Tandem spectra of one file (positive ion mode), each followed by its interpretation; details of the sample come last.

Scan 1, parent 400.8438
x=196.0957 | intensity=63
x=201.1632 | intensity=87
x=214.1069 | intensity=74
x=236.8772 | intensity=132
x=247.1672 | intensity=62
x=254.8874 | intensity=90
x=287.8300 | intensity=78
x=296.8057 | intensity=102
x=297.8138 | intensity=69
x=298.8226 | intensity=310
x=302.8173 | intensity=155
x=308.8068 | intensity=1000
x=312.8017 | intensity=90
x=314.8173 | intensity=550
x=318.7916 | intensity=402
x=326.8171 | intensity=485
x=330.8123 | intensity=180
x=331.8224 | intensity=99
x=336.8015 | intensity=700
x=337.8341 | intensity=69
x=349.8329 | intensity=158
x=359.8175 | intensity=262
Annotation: Likely inorganic or metal-containing ion. Retention 12.3 min.

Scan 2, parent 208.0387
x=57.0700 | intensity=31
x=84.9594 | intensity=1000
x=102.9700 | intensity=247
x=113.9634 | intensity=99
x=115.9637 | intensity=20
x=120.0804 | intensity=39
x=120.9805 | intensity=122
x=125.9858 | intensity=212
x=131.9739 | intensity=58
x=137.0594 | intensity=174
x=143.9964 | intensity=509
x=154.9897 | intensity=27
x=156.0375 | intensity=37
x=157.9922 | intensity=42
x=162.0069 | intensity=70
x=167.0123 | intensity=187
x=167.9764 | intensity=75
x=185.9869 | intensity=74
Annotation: Likely calcium adduct ion: CaC7H10N3O2+. Retention 12.3 min.

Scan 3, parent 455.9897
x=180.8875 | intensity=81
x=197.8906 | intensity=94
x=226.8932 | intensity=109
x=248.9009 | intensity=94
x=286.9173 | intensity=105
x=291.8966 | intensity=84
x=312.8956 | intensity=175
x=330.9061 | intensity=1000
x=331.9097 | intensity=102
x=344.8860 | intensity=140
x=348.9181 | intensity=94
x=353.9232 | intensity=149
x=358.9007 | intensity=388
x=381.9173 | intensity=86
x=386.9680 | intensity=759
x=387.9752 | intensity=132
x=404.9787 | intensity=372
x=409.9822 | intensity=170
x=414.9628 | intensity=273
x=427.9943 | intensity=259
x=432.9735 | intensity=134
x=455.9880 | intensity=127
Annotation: Likely inorganic or metal-containing ion. Retention 12.3 min.

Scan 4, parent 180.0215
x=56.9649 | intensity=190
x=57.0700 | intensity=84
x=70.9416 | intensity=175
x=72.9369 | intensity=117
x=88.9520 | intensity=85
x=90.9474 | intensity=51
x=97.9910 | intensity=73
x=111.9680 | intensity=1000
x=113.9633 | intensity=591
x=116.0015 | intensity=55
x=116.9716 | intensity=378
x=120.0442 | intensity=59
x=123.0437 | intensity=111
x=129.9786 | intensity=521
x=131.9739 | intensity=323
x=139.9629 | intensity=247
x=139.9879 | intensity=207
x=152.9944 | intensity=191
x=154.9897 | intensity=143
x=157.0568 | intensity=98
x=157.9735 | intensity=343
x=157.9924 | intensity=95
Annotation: Likely inorganic or metal-containing ion. Retention 12.3 min.

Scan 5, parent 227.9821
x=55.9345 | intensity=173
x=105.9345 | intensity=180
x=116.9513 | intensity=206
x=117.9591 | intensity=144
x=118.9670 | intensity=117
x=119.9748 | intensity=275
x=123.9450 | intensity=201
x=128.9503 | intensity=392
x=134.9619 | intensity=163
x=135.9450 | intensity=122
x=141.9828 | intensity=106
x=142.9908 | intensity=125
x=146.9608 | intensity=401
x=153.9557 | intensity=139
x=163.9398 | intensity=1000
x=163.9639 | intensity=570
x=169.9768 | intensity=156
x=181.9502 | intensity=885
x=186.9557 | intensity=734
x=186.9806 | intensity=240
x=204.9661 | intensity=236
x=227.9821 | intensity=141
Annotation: Likely inorganic or metal-containing ion. Retention 12.3 min.

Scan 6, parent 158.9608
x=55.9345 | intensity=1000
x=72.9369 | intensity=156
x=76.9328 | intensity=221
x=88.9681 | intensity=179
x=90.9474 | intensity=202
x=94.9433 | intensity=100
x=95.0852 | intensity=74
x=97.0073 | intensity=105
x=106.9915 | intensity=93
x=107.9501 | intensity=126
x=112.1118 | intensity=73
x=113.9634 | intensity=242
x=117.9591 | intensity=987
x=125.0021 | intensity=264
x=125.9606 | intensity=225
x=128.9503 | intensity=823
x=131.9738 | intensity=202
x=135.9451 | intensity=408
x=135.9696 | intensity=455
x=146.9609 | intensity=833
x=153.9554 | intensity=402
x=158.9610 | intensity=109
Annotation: Likely inorganic or metal-containing ion. Retention 12.4 min.

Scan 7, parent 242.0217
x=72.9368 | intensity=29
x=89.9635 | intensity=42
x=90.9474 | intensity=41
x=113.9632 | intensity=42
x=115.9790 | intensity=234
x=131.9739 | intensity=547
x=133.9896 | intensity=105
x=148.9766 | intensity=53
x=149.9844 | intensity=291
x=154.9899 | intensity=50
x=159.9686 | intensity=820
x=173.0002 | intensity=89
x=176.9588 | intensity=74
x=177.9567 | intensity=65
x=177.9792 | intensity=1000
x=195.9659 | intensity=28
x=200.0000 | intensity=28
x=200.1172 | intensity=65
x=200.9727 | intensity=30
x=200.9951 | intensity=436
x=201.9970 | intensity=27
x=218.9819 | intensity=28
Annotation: Likely inorganic or metal-containing ion. Retention 12.4 min.

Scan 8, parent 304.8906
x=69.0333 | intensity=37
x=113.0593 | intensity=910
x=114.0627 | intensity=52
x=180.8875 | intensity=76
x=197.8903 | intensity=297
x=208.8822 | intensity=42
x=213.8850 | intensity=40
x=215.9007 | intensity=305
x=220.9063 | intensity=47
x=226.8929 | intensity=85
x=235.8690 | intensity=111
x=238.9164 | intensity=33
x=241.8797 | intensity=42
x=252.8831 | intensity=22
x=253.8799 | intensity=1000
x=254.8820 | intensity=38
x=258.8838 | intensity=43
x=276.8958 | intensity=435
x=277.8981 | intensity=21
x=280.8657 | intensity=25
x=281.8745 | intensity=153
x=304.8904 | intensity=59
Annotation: Likely inorganic or metal-containing ion. Retention 12.4 min.

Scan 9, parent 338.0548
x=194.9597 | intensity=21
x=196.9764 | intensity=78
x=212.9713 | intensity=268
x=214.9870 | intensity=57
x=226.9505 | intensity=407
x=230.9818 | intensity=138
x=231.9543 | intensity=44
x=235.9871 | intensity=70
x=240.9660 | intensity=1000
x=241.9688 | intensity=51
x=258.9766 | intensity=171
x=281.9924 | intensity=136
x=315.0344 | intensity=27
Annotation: Likely inorganic or metal-containing ion. Retention 12.4 min.

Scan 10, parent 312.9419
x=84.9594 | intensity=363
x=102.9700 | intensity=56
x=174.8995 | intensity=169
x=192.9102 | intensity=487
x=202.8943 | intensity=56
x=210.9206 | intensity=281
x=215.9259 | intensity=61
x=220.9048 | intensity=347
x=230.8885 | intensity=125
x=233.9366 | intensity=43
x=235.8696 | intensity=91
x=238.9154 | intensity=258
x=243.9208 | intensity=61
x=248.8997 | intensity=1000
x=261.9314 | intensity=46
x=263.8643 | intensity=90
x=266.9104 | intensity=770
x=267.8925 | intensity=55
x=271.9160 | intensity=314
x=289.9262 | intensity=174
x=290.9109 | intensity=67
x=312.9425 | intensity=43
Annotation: Likely inorganic or metal-containing ion. Retention 12.4 min.

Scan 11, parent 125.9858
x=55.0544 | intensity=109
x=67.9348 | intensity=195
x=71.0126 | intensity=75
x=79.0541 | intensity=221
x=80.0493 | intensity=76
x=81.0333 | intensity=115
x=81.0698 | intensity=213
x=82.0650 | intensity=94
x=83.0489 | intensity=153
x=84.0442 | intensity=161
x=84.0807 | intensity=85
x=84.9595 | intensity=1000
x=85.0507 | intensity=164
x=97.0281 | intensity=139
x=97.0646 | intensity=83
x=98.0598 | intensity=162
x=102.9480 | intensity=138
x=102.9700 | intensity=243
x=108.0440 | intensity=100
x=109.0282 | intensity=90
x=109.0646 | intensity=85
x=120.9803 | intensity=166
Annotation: No confident formula. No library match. Retention 12.4 min.

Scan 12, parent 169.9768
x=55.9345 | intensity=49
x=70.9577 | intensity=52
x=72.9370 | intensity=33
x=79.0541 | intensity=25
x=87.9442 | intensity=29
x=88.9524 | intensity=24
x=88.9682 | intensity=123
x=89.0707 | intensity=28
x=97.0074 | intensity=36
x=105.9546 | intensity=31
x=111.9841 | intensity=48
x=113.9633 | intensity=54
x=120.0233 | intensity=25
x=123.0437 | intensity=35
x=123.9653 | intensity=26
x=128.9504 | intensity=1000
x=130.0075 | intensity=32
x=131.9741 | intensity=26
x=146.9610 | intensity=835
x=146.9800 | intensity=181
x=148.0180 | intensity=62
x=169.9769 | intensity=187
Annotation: Likely inorganic or metal-containing ion. Retention 12.4 min.

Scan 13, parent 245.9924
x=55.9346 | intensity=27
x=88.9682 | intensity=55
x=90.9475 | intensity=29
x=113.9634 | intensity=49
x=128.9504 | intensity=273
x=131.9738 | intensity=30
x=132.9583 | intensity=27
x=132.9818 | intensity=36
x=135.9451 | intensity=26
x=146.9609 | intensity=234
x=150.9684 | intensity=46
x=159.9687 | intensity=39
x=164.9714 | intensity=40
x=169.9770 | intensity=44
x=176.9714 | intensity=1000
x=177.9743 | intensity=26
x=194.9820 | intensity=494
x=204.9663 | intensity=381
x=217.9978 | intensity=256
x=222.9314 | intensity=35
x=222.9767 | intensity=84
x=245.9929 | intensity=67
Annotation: Likely inorganic or metal-containing ion. Retention 12.4 min.

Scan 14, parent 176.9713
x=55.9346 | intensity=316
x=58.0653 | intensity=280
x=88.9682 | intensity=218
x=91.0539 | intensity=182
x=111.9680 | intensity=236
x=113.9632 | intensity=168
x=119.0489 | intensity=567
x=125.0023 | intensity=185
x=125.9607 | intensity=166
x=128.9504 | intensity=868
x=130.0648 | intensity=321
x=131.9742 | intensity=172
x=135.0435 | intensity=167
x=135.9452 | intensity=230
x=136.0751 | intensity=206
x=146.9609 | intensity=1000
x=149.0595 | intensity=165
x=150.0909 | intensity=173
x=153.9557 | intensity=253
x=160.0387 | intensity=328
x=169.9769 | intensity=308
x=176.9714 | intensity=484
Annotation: Likely iron adduct ion: FeC3H7NO4+. Retention 12.4 min.

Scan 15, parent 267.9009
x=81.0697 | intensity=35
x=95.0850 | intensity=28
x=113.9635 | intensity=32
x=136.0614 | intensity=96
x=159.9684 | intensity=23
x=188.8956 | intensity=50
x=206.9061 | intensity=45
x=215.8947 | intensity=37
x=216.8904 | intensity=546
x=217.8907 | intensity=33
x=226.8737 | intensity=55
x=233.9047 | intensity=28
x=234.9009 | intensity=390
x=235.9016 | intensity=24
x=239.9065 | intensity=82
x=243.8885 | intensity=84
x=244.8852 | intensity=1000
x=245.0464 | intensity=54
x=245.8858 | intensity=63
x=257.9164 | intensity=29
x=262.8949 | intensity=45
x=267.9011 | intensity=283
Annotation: Likely inorganic or metal-containing ion. Retention 12.4 min.

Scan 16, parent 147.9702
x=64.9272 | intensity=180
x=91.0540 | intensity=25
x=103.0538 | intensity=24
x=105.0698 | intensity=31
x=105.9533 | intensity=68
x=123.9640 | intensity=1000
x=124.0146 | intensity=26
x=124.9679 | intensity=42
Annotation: Likely inorganic or metal-containing ion. Retention 12.4 min.

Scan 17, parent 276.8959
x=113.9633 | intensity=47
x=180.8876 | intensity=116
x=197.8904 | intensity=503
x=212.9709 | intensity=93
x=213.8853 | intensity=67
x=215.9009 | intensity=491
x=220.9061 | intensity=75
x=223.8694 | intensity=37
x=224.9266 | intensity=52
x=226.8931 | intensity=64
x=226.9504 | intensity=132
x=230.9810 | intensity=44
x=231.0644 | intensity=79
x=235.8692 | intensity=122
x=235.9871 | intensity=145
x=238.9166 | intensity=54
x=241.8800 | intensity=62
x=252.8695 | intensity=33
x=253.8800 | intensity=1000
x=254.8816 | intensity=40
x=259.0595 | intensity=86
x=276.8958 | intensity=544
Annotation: Likely inorganic or metal-containing ion. Retention 12.4 min.

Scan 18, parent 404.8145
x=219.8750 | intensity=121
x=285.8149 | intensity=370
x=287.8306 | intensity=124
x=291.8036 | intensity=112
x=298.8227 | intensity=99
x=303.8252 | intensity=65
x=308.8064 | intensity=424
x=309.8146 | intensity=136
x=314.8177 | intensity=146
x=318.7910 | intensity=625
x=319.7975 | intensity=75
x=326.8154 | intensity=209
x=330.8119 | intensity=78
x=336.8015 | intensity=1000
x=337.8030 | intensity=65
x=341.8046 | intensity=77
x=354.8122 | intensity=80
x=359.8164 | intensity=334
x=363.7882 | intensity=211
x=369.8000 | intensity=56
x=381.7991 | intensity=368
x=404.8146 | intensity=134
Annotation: Likely inorganic or metal-containing ion. Retention 12.5 min.

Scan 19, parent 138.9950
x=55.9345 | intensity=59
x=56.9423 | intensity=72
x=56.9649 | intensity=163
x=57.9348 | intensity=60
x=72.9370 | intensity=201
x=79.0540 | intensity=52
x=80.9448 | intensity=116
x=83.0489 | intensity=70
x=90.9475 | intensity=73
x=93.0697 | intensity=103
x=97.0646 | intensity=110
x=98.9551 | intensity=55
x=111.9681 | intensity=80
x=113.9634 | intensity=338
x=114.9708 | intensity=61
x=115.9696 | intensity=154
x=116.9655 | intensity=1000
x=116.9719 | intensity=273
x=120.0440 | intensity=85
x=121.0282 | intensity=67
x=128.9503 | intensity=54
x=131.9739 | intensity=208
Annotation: Likely inorganic or metal-containing ion. Retention 12.5 min.

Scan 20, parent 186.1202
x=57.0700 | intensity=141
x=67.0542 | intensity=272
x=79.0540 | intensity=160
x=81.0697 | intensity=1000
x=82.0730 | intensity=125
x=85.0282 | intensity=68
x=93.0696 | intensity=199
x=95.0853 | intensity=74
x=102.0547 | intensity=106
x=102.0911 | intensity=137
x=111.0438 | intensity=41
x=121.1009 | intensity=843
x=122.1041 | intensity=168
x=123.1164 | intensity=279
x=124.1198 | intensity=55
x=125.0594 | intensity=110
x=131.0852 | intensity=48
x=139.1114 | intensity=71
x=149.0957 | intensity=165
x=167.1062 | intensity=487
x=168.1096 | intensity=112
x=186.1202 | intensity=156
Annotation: C10H17O3+; most likely C10H16O3 as [M+H]+. No structure assigned. What was isolated is the M+1 isotope of that ion. Retention 12.5 min.

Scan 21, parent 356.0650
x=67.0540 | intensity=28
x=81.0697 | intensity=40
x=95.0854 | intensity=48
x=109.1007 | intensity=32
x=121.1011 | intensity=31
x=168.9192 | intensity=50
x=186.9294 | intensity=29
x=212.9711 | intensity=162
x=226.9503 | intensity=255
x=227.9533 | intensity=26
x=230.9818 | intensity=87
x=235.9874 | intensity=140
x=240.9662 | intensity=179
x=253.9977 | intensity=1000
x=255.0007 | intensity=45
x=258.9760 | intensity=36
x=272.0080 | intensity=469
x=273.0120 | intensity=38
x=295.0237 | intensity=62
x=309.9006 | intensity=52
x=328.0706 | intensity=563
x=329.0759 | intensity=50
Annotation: Mass differences fit CO to 328.0706. Tentative formulas, best first: C11H20NO8P2+, score 0.11. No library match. Retention 12.5 min.

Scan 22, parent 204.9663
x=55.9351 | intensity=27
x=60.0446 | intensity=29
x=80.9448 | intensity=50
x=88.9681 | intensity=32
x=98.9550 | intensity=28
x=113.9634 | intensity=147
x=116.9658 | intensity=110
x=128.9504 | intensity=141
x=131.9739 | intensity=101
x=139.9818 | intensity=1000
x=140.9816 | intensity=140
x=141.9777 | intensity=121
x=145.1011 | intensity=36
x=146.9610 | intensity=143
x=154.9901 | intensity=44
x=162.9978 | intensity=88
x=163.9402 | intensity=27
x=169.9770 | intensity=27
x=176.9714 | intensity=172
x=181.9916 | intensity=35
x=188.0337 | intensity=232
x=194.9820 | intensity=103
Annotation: Likely inorganic or metal-containing ion. Retention 12.5 min.

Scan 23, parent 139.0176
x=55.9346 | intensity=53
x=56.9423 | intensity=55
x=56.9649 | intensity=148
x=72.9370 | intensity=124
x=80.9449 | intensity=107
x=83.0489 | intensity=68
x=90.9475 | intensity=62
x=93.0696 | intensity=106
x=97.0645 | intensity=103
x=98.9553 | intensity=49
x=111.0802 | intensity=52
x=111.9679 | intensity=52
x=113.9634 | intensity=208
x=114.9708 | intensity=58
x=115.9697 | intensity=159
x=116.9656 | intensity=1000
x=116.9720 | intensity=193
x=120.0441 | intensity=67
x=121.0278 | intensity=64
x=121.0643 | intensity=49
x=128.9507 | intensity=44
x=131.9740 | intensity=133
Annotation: Likely inorganic or metal-containing ion. Retention 12.5 min.

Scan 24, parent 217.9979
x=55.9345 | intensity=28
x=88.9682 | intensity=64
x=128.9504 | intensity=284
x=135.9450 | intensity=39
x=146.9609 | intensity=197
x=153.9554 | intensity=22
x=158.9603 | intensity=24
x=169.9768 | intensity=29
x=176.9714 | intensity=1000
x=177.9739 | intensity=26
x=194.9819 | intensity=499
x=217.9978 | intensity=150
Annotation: Likely inorganic or metal-containing ion. Retention 12.5 min.

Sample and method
Species: Alternaria
Instrument: Q Exactive
Sample: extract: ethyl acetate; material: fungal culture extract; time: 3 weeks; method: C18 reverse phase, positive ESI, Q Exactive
Project: Chemical and Genetic Fungal Diversity
Repository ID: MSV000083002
